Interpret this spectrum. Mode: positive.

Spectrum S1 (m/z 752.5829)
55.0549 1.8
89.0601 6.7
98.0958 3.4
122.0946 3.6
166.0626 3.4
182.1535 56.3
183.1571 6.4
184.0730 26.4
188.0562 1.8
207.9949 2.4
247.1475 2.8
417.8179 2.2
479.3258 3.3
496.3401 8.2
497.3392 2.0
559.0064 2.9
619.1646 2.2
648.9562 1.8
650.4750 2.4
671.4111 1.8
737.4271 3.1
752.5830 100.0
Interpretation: Small ions: 98.0958 C6H12N+, 89.0601 C4H9O2+. Elutes at 6.1 min.

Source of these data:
Organism: Tunicata
Acquired on: 6545 Q-TOF LC/MS
Preparation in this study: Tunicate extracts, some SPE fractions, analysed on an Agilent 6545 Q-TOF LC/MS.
Method: Agilent 6545 Q-TOF LC/MS
Material: tunicate
Dataset: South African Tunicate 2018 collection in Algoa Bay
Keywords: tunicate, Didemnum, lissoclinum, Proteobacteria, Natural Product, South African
